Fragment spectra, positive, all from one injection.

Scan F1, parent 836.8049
183.993/19
509.561/15
535.595/14
537.573/335
549.638/33
551.543/95
563.573/1000 [C38H75O2+]
564.251/32
565.515/56 [C36H69O4+]
577.558/83
578.584/16
579.652/22
591.598/99
651.579/221
652.620/11
777.627/16
778.678/25
819.763/378
Assignment: Best ion formula, uncertain: C53H106NO5+. RT = 71.0 min

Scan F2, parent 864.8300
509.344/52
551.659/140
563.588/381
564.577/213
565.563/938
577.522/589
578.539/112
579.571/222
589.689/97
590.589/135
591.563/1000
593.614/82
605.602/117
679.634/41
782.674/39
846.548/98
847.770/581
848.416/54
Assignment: Best ion formula, uncertain: C55H108NO5+. What was isolated is the M+2 isotope of that ion. RT = 70.8 min

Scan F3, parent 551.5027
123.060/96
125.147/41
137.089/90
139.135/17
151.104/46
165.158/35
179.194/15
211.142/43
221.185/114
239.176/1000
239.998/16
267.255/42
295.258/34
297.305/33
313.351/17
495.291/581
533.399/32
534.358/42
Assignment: Ion formula C35H67O4+; adduct and structure open. This scan alone may not settle the call. RT = 71.3 min

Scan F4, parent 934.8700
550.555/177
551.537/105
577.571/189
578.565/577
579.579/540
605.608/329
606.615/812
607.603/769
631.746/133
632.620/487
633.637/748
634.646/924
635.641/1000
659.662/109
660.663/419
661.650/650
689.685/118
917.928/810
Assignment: Best ion formula, uncertain: C59H114NO6+. What was isolated is the M+2 isotope of that ion. RT = 71.2 min

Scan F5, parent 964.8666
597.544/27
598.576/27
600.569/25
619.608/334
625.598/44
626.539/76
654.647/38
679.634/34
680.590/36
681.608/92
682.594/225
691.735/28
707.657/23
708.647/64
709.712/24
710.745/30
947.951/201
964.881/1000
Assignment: Best ion formula, uncertain: C63H114NO5+. This ion alone may not settle the call. RT = 71.3 min

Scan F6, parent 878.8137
549.546/16
551.545/82
577.540/1000
578.543/146
579.570/885 [C38H75O3+]
603.607/10
604.574/67
605.592/902
606.847/15
607.708/33
633.666/14
793.586/12
819.751/15
860.928/11
861.814/132
Assignment: Best ion formula, uncertain: C55H108NO6+. This scan alone may not settle the call. RT = 71.9 min

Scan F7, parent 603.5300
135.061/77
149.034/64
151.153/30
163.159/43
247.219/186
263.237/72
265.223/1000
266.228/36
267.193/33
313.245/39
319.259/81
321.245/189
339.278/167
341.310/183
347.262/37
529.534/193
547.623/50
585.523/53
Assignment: Best ion formula, uncertain: C39H71O4+. This scan alone may not settle the call. Much of the strong signal is not assigned to this ion. RT = 71.1 min

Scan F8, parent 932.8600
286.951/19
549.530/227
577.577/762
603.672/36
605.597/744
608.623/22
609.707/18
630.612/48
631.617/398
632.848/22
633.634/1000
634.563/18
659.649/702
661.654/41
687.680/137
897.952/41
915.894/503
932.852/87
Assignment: Ion formula C59H114NO6+; adduct and structure open. This scan alone may not settle the call. RT = 71.1 min

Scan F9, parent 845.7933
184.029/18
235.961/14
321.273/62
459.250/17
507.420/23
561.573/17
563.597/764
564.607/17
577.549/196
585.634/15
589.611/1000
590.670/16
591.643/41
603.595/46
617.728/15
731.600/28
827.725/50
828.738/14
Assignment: Best ion formula, uncertain: C55H105O5+. This scan alone may not settle the call. RT = 71.0 min

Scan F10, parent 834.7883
184.046/118
240.258/204
535.495/99
537.579/46
549.530/177
551.536/243 [C36H71O3+]
561.503/104
563.540/220 [C37H71O3+]
565.642/58
575.661/46
577.557/1000 [C38H73O3+]
589.538/36
649.572/72 [C41H77O5+]
747.541/95
748.531/42
776.698/37
816.708/52
817.761/72 [C53H101O5+ loss of NH3]
Assignment: Best ion formula, uncertain: C53H104NO5+. RT = 70.9 min

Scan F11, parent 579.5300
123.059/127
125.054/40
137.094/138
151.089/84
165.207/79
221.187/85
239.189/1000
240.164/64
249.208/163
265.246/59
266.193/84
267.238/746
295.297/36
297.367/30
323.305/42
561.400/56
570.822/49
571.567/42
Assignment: Ion formula C37H71O4+; adduct and structure open. This scan alone may not settle the call. RT = 71.5 min

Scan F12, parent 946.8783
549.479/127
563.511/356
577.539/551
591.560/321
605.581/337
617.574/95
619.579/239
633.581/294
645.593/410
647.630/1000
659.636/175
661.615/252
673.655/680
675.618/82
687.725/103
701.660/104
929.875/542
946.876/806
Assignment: Ion formula C60H116NO6+; adduct and structure open. RT = 71.8 min

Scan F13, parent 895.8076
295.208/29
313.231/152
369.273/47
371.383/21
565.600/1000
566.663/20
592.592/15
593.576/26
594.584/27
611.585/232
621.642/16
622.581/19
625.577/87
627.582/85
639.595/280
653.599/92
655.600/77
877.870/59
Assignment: Ion formula C59H107O5+; adduct and structure open. This scan alone may not settle the call. Much of the strong signal is not assigned to this ion. RT = 71.0 min

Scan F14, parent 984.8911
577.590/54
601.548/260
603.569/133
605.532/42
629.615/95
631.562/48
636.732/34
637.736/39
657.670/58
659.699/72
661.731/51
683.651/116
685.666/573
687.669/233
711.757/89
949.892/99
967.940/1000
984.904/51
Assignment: Best ion formula, uncertain: C63H118NO6+. RT = 71.4 min

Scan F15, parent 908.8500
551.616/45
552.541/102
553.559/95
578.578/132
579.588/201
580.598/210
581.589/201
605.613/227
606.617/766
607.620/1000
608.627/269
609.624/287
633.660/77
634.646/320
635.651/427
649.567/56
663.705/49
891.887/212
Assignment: Best ion formula, uncertain: C57H112NO6+. What was isolated is the M+2 isotope of that ion. RT = 71.6 min

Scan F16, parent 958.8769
575.591/99
577.534/38
603.544/481
604.171/21
605.566/11
631.590/377 [C41H77NO3+•]
632.227/16
656.662/15
657.611/25
659.615/1000 [C40H83O6+]
660.283/39
685.659/35
687.665/93 [C46H87O3+]
923.974/20
941.875/385 [C61H115NO5+•]
942.644/14
958.868/27 [C61H116NO6+ (precursor)]
Assignment: Best ion formula, uncertain: C61H116NO6+. This scan alone may not settle the call. RT = 71.1 min

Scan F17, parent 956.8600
297.256/23
315.254/65 [C18H35O4+]
341.292/28
371.388/13
579.602/14
607.627/376
627.589/40 [C39H79O5+]
629.651/12
633.636/37
655.608/645
656.228/26
657.612/27
683.649/51
921.982/47
939.876/1000
940.529/28
941.265/11
956.865/77 [C61H114NO6+ (precursor)]
Assignment: Best ion formula, uncertain: C61H114NO6+. RT = 71.2 min

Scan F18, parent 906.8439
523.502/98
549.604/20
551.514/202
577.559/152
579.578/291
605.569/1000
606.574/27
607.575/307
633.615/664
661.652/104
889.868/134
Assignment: Best ion formula, uncertain: C57H112NO6+. RT = 71.5 min

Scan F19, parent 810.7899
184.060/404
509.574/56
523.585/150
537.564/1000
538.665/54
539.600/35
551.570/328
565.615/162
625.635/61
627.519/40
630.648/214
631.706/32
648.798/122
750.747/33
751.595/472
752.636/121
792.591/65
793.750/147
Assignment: Best ion formula, uncertain: C51H104NO5+. RT = 71.7 min

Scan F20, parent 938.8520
572.604/137
591.627/136
599.545/230
600.599/492
606.632/99
627.608/362 [C43H79O2+]
628.579/758 [C42H76O3+•]
653.656/371 [C46H85O+]
654.576/520
655.616/550
656.613/1000 [C44H80O3+•]
657.589/73
678.650/136
681.700/246
682.670/611 [C43H88NO4+]
710.725/126
921.335/73
922.011/222
Assignment: Best ion formula, uncertain: C61H112NO5+. This ion alone may not settle the call. RT = 71.2 min

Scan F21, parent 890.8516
549.512/38
563.592/280
577.561/225
589.601/103
591.592/1000
603.555/170 [C39H73NO3+•]
605.691/137
606.655/83 [C41H84NO+]
607.624/53
608.670/75 [C41H86NO+]
617.698/839 [C44H89+]
619.752/83
631.426/51
634.496/49
645.756/133
754.482/40
806.635/38
873.808/877
Assignment: Best ion formula, uncertain: C57H112NO5+. RT = 72.0 min

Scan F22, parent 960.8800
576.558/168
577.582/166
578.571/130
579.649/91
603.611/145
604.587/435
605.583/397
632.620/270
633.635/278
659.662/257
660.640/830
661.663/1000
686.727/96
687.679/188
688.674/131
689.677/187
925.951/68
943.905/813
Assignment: Best ion formula, uncertain: C61H116NO6+. What was isolated is the M+2 isotope of that ion. RT = 71.3 min

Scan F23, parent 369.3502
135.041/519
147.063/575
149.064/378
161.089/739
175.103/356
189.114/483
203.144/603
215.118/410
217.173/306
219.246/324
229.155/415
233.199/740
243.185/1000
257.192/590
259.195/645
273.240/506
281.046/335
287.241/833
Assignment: Ion formula C27H45+; adduct and structure open. This scan alone may not settle the call. Much of the strong signal is not assigned to this ion. RT = 70.9 min

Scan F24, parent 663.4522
95.085/18
109.101/14
439.202/163 [C26H32O4P+]
495.265/1000 [C30H40O4P+]
551.328/498 [C34H48O4P+]
607.390/133 [C38H56O4P+ loss of C4H8]
663.453/21 [C42H64O4P+ (precursor)]
Assignment: [M+H]+ of C42H63O4P; probably Tris(2,4-di-tert-butylphenyl)phosphate, CC(C)(C)c1ccc(OP(=O)(Oc2ccc(C(C)(C)C)cc2C(C)(C)C)Oc2ccc(C(C)(C)C)cc2C(C)(C)C)c(C(C)(C)C)c1 or a near isomer. Class: Organic phosphoric acids and derivatives. RT = 71.4 min.
Ranked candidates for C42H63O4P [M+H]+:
- 0.43 Tris(2,4-di-tert-butylphenyl)phosphate, CC(C)(C)c1ccc(OP(=O)(Oc2ccc(C(C)(C)C)cc2C(C)(C)C)Oc2ccc(C(C)(C)C)cc2C(C)(C)C)c(C(C)(C)C)c1
- 0.04 tris(3,5-ditert-butylphenyl) phosphate, CC(C)(C)c1cc(OP(=O)(Oc2cc(C(C)(C)C)cc(C(C)(C)C)c2)Oc2cc(C(C)(C)C)cc(C(C)(C)C)c2)cc(C(C)(C)C)c1
- 0.53 none of these

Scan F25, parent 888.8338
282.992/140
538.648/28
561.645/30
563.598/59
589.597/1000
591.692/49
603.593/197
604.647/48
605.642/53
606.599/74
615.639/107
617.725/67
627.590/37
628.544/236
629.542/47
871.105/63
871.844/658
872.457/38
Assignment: Ion formula C57H110NO5+; adduct and structure open. This scan alone may not settle the call. RT = 70.8 min

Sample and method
Species: Homo sapiens
Mass spectrometer: LTQ Orbitrap Velos
Study design: Lipidomics of human 2B4 cells mock-infected or infected with icSARS-CoV or the icSARS-CoV delta ORF6 mutant at MOI 5. Cells were harvested over a time course from 0 to 72 h post-infection, with replicates per group.
Preparation in this study: Lipids extracted from infected cells; LC-MS on LTQ Orbitrap Velos in positive ionization mode.
Time: 36 h post-infection
Dose: MOI 5
Method: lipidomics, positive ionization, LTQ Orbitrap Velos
Treatment: icSARS-CoV delta ORF6 mutant infection
Material: cells
Strain: 2B4
Project: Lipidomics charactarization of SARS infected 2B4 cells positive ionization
Keywords: proteomics
MassIVE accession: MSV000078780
